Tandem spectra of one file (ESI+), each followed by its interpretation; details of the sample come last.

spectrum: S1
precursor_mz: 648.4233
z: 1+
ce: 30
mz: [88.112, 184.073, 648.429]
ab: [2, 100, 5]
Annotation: Ion formula probably C33H63NO9P+. It comes off at 252 s.
Annotated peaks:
  184.073: C5H15NO4P+
  648.429: C33H63NO9P+ (precursor)

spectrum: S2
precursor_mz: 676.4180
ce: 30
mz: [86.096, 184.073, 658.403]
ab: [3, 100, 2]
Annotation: A weak lead: PC 26:3;O2, C34H62NO10P, [M+H]+. Confidence 0.65. The spectrum may be mixed. It comes off at 253 s.
Annotated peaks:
  184.073: C5H15NO4P+

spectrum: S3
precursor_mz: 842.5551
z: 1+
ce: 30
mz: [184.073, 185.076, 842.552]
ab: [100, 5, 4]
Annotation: Ion formula probably C45H81NO11P+. Confidence 0.58. It comes off at 253 s.
Annotated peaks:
  184.073: C5H15NO4P+
  842.552: C45H81NO11P+ (precursor)

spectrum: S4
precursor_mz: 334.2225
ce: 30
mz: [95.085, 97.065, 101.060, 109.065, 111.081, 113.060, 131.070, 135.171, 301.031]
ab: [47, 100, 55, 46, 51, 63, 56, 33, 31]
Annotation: C16H32NO6+; most likely C16H28O6 as [M+NH4]+. No structure assigned. Confidence 0.73. The spectrum may be mixed. It comes off at 252 s.
Annotated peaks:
  95.085: C7H11+
  97.065: C6H9O+
  101.060: C5H9O2+
  109.065: C7H9O+
  111.081: C7H11O+
  113.060: C6H9O2+
  131.070: C6H11O3+

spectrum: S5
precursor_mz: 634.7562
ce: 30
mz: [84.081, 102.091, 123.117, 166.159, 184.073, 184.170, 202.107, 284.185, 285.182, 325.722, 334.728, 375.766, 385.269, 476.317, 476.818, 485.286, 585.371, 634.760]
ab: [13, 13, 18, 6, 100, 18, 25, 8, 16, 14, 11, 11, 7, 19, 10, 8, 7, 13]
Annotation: Fragments with one fitting formula: 166.159 C11H20N+, 123.117 C9H15+, 102.091 C5H12NO+, 84.081 C5H10N+. The spectrum may be mixed. It comes off at 252 s.

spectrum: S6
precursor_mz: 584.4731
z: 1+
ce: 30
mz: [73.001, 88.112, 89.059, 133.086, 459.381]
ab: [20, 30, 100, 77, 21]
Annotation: Ion formula probably C30H66NO9+. Confidence 0.72. It comes off at 253 s.
Annotated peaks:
  89.059: C4H9O2+
  133.086: C6H13O3+

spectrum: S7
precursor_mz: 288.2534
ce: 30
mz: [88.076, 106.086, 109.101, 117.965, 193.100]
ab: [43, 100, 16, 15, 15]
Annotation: C16H34NO3+; most likely C16H33NO3 as [M+H]+. No structure assigned. Likely class: Fatty Acyls. Confidence 0.82. The spectrum may be mixed. It comes off at 253 s.
Annotated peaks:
  88.076: C4H10NO+
  106.086: C4H12NO2+
  109.101: C8H13+
Chance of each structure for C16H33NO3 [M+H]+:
  Lauryl diethanolamide, CCCCCCCCCCCC(=O)N(CCO)CCO: 0.32
  something else: 0.68

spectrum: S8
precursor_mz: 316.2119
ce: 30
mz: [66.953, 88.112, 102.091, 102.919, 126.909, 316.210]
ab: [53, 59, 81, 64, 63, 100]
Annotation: Ion formula probably C16H30NO5+. This scan alone may not settle the call. The spectrum may be mixed. It comes off at 253 s.

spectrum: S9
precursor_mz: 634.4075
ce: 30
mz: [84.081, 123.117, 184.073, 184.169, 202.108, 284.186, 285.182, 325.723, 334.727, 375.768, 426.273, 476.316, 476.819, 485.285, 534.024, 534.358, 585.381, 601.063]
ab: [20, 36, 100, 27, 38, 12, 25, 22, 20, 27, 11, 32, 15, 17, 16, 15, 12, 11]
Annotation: Ion formula probably C32H61NO9P+. Confidence 0.56. The spectrum may be mixed. It comes off at 254 s.
Annotated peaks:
  84.081: C5H10N+
  123.117: C9H15+
  184.073: C5H15NO4P+
  184.169: C11H22NO+
  202.108: C9H16NO4+
  284.186: C15H26NO4+
  285.182: C12H30O5P+

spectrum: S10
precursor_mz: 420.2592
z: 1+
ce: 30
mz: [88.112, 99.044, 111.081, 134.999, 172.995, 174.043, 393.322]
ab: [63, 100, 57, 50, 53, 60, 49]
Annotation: Ion formula probably C20H38NO8+. This scan alone may not settle the call. It comes off at 252 s.

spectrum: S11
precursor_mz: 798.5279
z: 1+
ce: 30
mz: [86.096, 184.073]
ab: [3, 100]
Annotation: Ion formula probably C43H77NO10P+. Likely class: Glycerophospholipids. Confidence 0.89. It comes off at 253 s.
Annotated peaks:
  184.073: C5H15NO4P+

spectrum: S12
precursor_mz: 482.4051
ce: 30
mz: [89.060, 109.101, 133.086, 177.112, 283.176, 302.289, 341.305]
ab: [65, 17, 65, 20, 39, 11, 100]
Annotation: C25H56NO7+; most likely C25H52O7 as [M+NH4]+. No structure assigned. Confidence 0.82. The spectrum may be mixed. It comes off at 253 s.
Annotated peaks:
  109.101: C8H13+
  283.176: C12H27O7+
Chance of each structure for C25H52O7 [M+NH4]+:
  CCCCCCCCCCCCCOCCOCCOCCOCCOCCOCCO: 0.30
  CCCCCCCCCCCC(C)OCCOCCOCCOCCOCCOCCO (in silico): 0.06
  something else: 0.64

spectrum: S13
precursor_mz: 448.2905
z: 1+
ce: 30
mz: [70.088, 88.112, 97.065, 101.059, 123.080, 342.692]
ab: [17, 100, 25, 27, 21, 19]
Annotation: Tentative formulas, best first: C22H42NO8+ (score 0.84, explains 74%). Assuming C22H42NO8+: fragments: 123.080 C8H11O+, 101.059 C5H9O2+, 97.065 C6H9O+. It comes off at 254 s.

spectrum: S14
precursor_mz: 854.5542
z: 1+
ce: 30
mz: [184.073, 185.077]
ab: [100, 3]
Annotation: Ion formula probably C46H81NO11P+. Confidence 0.72. It comes off at 252 s.
Annotated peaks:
  184.073: C5H15NO4P+

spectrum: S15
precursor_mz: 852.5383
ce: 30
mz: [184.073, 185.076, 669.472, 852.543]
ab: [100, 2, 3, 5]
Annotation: Ion formula probably C46H79NO11P+. Confidence 0.81. It comes off at 252 s.
Annotated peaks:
  184.073: C5H15NO4P+
  852.543: C46H79NO11P+ (precursor)

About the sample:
Source: Caenorhabditis elegans
Acquired on: Thermo Orbitrap ID-X Tribrid
Genotype: osm-8(dr170) mutant
Method: positive mode lipidomics, C18
Material: whole worms (day 1 adults)
Medium: NGM plates with OP50, 51 mM NaCl
Time: day 1 adult
Run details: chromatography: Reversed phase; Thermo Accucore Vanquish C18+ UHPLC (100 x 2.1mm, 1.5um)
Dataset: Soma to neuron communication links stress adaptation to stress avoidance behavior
